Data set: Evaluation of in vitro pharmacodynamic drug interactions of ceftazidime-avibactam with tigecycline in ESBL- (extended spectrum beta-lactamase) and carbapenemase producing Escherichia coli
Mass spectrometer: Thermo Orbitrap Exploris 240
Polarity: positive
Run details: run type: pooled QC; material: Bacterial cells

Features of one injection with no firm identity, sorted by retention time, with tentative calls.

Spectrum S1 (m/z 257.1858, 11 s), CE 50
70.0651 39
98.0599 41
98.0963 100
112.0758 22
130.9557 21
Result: Likely formula C13H24N2O3 ([M+H]+, ion C13H25N2O3+). The spectrum may be mixed.
Peaks:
  70.0651 C4H8N+ loss of C9H17NO3
  98.0599 C5H8NO+ loss of C8H17NO2
  98.0963 C6H12N+ loss of C7H13NO3
  112.0758 C6H10NO+ loss of C7H15NO2

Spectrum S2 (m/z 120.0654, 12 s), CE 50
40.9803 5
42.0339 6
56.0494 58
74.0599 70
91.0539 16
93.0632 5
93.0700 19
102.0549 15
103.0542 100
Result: Composition C4H10NO3+; not identified further. Class: Carboxylic acids and derivatives.
Peaks:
  42.0339 C2H4N+ loss of C2H6O3
  56.0494 C3H6N+ loss of CH2O2 + H2O
  74.0599 C3H8NO+ loss of CH2O2
  102.0549 C4H8NO2+ loss of H2O

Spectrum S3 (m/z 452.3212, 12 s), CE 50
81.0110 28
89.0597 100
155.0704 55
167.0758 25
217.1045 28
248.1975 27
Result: Likely Bis[2-(2-butoxyethoxy)ethyl] hexandioate, CCCCOCCOCCOC(=O)CCCCC(=O)OCCOCCOCCCC or a close isomer (C22H42O8, [M+NH4]+).
Candidates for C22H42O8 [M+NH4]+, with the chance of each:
  Bis[2-(2-butoxyethoxy)ethyl] hexandioate, CCCCOCCOCCOC(=O)CCCCC(=O)OCCOCCOCCCC, p=0.36
  CCCCCCCCCCCC(=O)OCC(O)C1OCC(OCCO)C1OCCO, p=0.06
  not listed, p=0.58
Peaks:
  89.0597 C4H9O2+
  155.0704 C8H11O3+

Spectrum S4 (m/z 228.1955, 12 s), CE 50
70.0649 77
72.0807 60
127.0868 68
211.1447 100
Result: Composition C13H26NO2+; not identified further. Much of the strong signal is not assigned to this ion. The spectrum may be mixed.

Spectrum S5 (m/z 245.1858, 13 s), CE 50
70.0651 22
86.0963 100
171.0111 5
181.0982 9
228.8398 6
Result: [M+H]+ of C12H24N2O3; a weak lead is H-Leu-Ile-OH, CCC(C)C(NC(=O)C(N)CC(C)C)C(=O)O or something close to it. Class: Carboxylic acids and derivatives.
Peaks:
  70.0651 C4H8N+ loss of C8H17NO3
  86.0963 C5H12N+ loss of C7H13NO3

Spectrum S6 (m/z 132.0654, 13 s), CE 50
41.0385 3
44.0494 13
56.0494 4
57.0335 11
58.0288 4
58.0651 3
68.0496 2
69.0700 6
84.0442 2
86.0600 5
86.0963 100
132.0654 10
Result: Composition C5H10NO3+; not identified further. Much of the strong signal is not assigned to this ion. The spectrum may be mixed.

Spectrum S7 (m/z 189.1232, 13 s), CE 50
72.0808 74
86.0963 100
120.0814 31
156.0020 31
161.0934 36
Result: Likely formula C8H16N2O3 ([M+H]+, ion C8H17N2O3+). Class: Carboxylic acids and derivatives.
Candidates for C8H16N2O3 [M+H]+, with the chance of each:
  Gly-Ile, CCC(C)C(NC(=O)CN)C(=O)O, p=0.15
  not listed, p=0.85
Peaks:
  72.0808 C4H10N+ loss of C4H7NO3
  86.0963 C5H12N+ loss of C3H5NO3

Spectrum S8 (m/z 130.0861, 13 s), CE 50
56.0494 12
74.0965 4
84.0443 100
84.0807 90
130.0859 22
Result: [M+H]+ of C6H11NO2; best candidate, uncertain: Pipecolic acid, O=C(O)C1CCCCN1. Class: Carboxylic acids and derivatives. The spectrum may be mixed.
Candidates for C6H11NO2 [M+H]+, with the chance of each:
  Pipecolic acid, O=C(O)C1CCCCN1, p=0.70
  not listed, p=0.30
Peaks:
  56.0494 C3H6N+ loss of C3H6O2
  74.0965 C4H12N+ loss of C2O2
  84.0443 C4H6NO+ loss of C2H6O
  84.0807 C5H10N+ loss of CH2O2
  130.0859 C6H12NO2+ precursor
